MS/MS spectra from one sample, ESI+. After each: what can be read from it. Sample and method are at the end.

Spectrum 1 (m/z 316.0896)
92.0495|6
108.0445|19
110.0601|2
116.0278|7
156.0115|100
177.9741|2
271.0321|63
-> Formula candidates: C16H12F2N3O2+, score 0.54. The first would be C16H11F2N3O2 as [M+H]+. Assuming C16H12F2N3O2+: peaks explained: 108.0445 C6H6NO+, 92.0495 C6H6N+. Precursor loses C2H7N to 271.0321. RT = 259 s

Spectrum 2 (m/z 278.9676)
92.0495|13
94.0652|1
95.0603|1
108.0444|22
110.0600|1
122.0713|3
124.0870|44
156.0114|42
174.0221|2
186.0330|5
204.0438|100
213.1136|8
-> No confident match or formula. RT = 242 s

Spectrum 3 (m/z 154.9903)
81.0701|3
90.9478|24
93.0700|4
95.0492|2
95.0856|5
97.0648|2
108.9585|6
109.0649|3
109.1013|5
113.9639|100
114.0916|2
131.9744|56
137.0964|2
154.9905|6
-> Likely iron adduct ion: FeC4H7N2O+. Estimated probability 0.92. RT = 232 s

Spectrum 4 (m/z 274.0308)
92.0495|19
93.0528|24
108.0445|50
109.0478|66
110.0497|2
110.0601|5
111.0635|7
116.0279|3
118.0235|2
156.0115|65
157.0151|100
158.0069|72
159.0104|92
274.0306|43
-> Low-mass fragments fit 108.0445 C6H6NO+, 92.0495 C6H6N+. RT = 256 s

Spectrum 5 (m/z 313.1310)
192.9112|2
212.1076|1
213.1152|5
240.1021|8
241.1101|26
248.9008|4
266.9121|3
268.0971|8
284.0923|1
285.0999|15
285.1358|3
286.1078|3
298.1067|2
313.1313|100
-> Precursor loses CO to 285.1358, C2H4 to 285.0999. RT = 264 s

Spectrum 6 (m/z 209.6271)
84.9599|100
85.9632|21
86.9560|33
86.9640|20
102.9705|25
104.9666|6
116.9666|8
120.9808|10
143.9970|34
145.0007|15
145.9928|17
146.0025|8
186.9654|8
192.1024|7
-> Reads as inorganic or metal-containing ion. Estimated probability 0.80. RT = 247 s

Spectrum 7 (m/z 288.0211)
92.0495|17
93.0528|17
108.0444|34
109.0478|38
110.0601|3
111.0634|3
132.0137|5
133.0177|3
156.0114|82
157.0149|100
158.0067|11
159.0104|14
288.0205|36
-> Composition C10H11ClN3O3S+; not identified further. Estimated probability 0.92. RT = 295 s.
Peak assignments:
92.0495: C6H6N+
108.0444: C6H6NO+
156.0114: C6H6NO2S+
159.0104: C6H7O3S+
288.0205: precursor

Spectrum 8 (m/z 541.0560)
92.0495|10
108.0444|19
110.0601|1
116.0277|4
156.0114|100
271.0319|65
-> The ion at 271.0319 would be the monomer if this is a proton-bound dimer. Low-mass fragments fit 108.0444 C6H6NO+, 92.0495 C6H6N+. RT = 255 s

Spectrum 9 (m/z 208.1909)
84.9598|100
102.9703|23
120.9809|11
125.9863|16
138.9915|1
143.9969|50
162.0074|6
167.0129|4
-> Ion formula probably C10H26NO3+. The call may need more than this one scan. Some main peaks are unassigned, so the spectrum may be mixed. RT = 293 s

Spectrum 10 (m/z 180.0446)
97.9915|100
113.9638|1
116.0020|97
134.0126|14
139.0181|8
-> Likely calcium adduct ion: CaC6H10N3O+. Estimated probability 0.90. RT = 289 s

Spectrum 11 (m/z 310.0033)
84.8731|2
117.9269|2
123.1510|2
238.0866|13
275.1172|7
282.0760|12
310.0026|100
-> Ion formula probably C10H10ClN3NaO3S+. This ion alone may not settle the call. RT = 297 s

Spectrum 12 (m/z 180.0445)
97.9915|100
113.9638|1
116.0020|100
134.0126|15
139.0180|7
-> Likely calcium adduct ion: CaC6H10N3O+. Estimated probability 0.90. RT = 268 s

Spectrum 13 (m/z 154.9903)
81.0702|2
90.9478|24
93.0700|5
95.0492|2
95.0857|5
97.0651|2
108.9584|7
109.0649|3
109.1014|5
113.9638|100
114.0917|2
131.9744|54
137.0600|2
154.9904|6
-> Likely iron adduct ion: FeC4H7N2O+. Estimated probability 0.92. RT = 267 s

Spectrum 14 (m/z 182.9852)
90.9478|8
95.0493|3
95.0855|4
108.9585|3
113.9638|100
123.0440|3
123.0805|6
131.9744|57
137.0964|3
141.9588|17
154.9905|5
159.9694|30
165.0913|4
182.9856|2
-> Likely iron adduct ion: FeC5H7N2O2+. This scan alone may not settle the call. Estimated probability 0.92. RT = 247 s

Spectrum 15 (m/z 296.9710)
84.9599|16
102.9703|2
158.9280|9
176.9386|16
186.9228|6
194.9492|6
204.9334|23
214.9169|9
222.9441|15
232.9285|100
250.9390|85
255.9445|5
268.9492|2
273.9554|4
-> Reads as inorganic or metal-containing ion. Estimated probability 0.80. RT = 237 s

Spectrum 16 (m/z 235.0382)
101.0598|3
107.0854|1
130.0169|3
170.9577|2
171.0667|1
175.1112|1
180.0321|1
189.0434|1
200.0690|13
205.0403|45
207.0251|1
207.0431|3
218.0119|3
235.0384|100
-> Ion formula probably C10H8ClN4O+. RT = 298 s

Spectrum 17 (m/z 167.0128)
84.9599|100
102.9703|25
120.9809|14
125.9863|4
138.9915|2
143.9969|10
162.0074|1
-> Reads as inorganic or metal-containing ion. Estimated probability 0.80. RT = 259 s

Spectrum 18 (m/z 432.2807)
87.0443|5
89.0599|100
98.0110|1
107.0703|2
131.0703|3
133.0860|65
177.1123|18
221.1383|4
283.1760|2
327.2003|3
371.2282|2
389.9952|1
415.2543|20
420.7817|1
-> [M+NH4]+ of C18H38O10, probably Nonaethylene glycol, OCCOCCOCCOCCOCCOCCOCCOCCOCCO. Likely class: Organooxygen compounds. Estimated probability 0.72. RT = 231 s.
Peak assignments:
87.0443: C4H7O2+
89.0599: C4H9O2+ (*CCOCCO)
133.0860: C6H13O3+ (*CCOCCOCCO)
177.1123: C8H17O4+ (*CCOCCOCCOCCO)
415.2543: C18H39O10+ loss of NH3
Structure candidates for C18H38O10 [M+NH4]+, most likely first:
72% Nonaethylene glycol, OCCOCCOCCOCCOCCOCCOCCOCCOCCO
28% something else

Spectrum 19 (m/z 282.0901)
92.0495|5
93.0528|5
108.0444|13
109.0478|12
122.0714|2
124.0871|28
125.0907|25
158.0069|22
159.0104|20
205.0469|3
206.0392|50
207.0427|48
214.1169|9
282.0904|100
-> Low-mass fragments fit 124.0871 C6H10N3+, 108.0444 C6H6NO+, 92.0495 C6H6N+. RT = 241 s

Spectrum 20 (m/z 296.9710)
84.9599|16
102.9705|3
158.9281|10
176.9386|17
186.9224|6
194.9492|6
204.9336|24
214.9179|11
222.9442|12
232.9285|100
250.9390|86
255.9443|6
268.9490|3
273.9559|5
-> Reads as inorganic or metal-containing ion. Estimated probability 0.80. RT = 288 s

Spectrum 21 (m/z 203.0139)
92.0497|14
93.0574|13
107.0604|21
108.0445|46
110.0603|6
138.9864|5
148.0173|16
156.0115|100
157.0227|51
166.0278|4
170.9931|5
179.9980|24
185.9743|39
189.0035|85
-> Low-mass fragments fit 108.0445 C6H6NO+, 107.0604 C6H7N2+. RT = 299 s

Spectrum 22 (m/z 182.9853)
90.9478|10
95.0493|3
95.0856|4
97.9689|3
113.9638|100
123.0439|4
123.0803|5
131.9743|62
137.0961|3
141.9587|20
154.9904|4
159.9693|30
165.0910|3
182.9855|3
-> Reads as inorganic or metal-containing ion. This scan alone may not settle the call. Estimated probability 0.78. RT = 279 s

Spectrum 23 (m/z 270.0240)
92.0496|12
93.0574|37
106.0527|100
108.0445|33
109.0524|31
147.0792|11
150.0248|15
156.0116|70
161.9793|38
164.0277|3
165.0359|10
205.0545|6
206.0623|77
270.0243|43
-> Low-mass fragments fit 108.0445 C6H6NO+. RT = 258 s

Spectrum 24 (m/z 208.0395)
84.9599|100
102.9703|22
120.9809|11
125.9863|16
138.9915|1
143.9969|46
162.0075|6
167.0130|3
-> Likely calcium adduct ion: CaC7H10N3O2+. Estimated probability 0.80. RT = 232 s

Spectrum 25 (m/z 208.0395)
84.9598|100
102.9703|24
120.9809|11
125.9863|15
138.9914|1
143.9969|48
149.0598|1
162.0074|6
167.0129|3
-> Likely calcium adduct ion: CaC7H10N3O2+. Estimated probability 0.80. RT = 279 s

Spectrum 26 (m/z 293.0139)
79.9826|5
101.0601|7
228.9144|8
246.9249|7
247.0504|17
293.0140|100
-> Composition C9H10N4NaO2S2+; not identified further. This ion alone may not settle the call. RT = 266 s

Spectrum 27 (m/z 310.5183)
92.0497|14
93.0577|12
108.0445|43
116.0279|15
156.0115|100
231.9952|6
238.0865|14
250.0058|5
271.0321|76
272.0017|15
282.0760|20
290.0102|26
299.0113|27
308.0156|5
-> Low-mass fragments fit 108.0445 C6H6NO+, 92.0497 C6H6N+. RT = 258 s

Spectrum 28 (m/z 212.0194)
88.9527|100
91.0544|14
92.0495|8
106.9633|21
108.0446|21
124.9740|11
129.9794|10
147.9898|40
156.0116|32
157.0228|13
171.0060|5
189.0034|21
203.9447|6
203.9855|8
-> Low-mass fragments fit 108.0446 C6H6NO+. RT = 298 s

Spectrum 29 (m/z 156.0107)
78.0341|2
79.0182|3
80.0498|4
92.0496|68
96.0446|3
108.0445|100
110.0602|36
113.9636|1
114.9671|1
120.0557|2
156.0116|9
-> Low-mass fragments fit 108.0445 C6H6NO+, 92.0496 C6H6N+. RT = 253 s

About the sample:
MS platform: Q Exactive
Study design: Non-targeted LC-MS/MS of solid-phase extracted (PPL) dissolved organic matter from coastal water and sea spray aerosol filters near the polluted river, compared with a reference pier site. The study asks whether anthropogenic chemicals and bacteria from coastal water pollution transfer to coastal aerosol.
This injection: run type: blank
Data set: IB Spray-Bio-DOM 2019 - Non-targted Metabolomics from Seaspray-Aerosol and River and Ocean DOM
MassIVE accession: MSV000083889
